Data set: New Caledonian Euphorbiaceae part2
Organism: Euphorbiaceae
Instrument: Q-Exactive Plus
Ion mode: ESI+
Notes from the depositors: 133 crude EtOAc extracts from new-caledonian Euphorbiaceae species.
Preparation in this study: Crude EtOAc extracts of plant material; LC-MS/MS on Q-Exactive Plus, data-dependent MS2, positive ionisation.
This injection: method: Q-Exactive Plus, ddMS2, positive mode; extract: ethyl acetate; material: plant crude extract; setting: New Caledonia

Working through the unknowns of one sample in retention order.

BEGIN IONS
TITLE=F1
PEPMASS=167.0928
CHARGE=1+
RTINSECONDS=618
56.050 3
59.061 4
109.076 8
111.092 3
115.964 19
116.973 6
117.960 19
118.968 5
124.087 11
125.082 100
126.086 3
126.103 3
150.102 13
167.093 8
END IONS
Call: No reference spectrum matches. Formula: undetermined. Fragments with one fitting formula: 125.082 C5H9N4+, 109.076 C6H9N2+.

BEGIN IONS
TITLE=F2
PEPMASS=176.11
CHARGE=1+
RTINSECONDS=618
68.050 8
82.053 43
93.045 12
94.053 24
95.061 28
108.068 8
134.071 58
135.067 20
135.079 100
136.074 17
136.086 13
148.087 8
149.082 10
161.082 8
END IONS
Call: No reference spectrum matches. Formula: undetermined.

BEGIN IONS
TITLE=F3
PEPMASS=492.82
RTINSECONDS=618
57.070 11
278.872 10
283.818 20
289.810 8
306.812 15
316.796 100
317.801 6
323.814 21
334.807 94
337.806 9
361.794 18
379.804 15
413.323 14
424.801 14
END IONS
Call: Reads as inorganic or metal-containing ion.

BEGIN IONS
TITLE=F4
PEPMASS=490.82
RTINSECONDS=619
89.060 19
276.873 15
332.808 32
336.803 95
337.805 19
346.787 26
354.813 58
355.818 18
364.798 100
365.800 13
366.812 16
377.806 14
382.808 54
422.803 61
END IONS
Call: Reads as inorganic or metal-containing ion.

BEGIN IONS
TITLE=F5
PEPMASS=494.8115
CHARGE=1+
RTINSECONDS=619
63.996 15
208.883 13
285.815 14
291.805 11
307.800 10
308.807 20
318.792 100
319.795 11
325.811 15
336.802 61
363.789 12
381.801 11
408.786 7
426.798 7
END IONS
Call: Reads as inorganic or metal-containing ion.

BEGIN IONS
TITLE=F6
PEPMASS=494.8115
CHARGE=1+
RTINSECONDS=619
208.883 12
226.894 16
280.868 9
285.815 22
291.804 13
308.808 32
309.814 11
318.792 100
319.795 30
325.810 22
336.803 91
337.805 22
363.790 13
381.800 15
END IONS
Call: Reads as inorganic or metal-containing ion.

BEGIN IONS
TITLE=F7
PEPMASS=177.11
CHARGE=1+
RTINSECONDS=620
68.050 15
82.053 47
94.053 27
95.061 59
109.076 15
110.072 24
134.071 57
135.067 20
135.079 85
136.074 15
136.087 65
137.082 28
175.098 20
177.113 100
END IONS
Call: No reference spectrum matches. Formula: undetermined. Fragments with one fitting formula: 109.076 C6H9N2+, 95.061 C5H7N2+, 68.050 C4H6N+.

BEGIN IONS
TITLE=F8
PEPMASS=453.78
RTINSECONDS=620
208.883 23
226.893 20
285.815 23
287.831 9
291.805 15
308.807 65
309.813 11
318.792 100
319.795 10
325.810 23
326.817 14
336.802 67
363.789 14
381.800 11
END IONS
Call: Reads as inorganic or metal-containing ion.

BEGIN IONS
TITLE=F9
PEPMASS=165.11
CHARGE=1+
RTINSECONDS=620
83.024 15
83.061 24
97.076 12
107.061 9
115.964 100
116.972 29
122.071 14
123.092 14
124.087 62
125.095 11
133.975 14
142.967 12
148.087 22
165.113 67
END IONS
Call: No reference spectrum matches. Formula: undetermined. Fragments with one fitting formula: 97.076 C5H9N2+, 83.061 C4H7N2+.

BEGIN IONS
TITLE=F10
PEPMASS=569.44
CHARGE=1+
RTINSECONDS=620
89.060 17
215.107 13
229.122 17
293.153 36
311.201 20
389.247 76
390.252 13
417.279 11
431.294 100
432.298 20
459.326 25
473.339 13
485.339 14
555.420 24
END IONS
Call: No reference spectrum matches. Formula: undetermined. Fragments with one fitting formula: 89.060 C4H9O2+. Often a marker: 89.060 (polyethylene glycol unit); isomers are possible.

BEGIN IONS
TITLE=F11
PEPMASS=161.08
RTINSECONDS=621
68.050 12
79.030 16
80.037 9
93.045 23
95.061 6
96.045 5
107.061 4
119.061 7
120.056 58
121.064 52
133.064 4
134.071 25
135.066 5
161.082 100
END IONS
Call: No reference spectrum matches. Formula: undetermined. Fragments with one fitting formula: 107.061 C6H7N2+, 96.045 C5H6NO+, 95.061 C5H7N2+, 93.045 C5H5N2+, 68.050 C4H6N+.

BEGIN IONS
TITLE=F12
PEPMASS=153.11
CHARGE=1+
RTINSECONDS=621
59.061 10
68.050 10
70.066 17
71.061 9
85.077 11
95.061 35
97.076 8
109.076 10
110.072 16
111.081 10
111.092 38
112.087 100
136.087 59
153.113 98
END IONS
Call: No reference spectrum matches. Formula: undetermined. Fragments with one fitting formula: 85.077 C4H9N2+, 71.061 C3H7N2+, 70.066 C4H8N+, 59.061 C2H7N2+. Often a marker: 70.066 (proline immonium); isomers are possible.

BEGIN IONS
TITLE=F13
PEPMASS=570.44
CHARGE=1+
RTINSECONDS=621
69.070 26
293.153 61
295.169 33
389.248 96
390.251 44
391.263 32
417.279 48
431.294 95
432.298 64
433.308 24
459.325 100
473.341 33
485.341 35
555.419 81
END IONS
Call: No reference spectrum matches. Formula: undetermined. Fragments with one fitting formula: 69.070 C5H9+.

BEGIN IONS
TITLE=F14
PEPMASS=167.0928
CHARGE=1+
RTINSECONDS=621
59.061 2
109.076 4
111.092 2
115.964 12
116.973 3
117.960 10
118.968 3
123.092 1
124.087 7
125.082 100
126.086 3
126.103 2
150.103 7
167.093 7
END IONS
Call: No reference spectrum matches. Formula: undetermined.

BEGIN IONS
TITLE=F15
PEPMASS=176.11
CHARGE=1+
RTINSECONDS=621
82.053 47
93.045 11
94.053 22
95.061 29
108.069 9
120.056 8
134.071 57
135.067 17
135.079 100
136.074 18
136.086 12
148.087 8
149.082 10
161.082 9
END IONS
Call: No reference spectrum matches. Formula: undetermined.

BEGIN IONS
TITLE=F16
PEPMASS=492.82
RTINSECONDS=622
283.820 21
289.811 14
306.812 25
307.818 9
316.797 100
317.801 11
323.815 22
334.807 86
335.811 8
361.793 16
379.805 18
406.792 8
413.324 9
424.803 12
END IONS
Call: Reads as inorganic or metal-containing ion.

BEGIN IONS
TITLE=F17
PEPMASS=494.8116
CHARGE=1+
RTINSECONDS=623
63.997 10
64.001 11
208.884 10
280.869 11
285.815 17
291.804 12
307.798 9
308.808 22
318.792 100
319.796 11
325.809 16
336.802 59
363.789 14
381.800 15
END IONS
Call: Reads as inorganic or metal-containing ion.

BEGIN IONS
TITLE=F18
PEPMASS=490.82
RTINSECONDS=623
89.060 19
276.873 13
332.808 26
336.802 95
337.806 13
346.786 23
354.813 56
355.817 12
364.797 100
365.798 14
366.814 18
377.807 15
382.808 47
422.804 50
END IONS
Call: Reads as inorganic or metal-containing ion.

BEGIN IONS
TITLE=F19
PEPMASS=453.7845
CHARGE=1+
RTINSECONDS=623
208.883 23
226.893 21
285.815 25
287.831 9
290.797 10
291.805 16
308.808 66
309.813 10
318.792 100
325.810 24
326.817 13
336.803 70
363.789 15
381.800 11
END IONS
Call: Reads as inorganic or metal-containing ion.

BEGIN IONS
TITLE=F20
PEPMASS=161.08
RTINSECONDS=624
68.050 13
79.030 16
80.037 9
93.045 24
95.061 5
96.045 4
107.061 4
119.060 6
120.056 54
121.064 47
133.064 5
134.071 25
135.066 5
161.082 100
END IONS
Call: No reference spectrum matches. Formula: undetermined. Fragments with one fitting formula: 107.061 C6H7N2+, 95.061 C5H7N2+, 93.045 C5H5N2+, 79.030 C4H3N2+, 68.050 C4H6N+.

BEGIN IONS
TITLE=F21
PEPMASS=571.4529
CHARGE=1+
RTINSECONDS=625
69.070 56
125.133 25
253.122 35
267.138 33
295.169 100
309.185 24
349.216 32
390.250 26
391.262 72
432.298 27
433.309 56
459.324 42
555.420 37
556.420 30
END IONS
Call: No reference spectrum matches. Formula: undetermined. Fragments with one fitting formula: 125.133 C9H17+, 69.070 C5H9+.

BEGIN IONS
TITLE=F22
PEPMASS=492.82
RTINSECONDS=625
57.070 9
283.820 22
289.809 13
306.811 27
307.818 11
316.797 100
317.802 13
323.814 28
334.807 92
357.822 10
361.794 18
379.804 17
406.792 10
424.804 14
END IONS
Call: Reads as inorganic or metal-containing ion.

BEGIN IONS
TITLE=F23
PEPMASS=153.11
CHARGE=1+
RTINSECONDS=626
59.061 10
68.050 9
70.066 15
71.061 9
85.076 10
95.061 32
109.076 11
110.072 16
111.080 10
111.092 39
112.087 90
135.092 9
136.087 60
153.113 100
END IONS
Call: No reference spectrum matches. Formula: undetermined. Fragments with one fitting formula: 85.076 C4H9N2+, 71.061 C3H7N2+, 70.066 C4H8N+, 59.061 C2H7N2+. Often a marker: 70.066 (proline immonium); isomers are possible.

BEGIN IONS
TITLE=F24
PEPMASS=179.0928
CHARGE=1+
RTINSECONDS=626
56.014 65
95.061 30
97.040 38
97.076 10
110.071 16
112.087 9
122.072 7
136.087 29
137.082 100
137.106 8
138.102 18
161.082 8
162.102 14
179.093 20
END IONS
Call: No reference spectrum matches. Formula: undetermined. Fragments with one fitting formula: 136.087 C7H10N3+, 97.076 C5H9N2+, 97.040 C4H5N2O+, 95.061 C5H7N2+, 56.014 C2H2NO+.

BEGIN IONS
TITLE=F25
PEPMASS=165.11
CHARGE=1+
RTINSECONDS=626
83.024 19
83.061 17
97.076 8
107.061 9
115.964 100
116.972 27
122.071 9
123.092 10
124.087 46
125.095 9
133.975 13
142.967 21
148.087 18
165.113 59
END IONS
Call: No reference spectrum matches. Formula: undetermined. Fragments with one fitting formula: 97.076 C5H9N2+, 83.061 C4H7N2+.

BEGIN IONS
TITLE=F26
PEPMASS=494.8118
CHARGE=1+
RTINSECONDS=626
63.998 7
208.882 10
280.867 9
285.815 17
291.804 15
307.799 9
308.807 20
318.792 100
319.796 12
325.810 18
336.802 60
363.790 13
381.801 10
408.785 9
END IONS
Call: Reads as inorganic or metal-containing ion.

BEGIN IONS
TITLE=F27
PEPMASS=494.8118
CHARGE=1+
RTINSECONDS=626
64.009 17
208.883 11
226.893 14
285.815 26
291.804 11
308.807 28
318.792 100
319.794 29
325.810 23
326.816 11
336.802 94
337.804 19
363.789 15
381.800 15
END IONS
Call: Reads as inorganic or metal-containing ion.

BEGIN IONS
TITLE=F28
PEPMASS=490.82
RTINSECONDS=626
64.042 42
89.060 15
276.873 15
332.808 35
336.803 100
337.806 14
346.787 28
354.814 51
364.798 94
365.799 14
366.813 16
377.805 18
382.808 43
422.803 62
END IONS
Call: Reads as inorganic or metal-containing ion.

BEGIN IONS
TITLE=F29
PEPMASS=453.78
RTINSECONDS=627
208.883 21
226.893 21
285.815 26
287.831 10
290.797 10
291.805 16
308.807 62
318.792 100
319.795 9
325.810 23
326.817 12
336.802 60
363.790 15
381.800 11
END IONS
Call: Reads as inorganic or metal-containing ion.
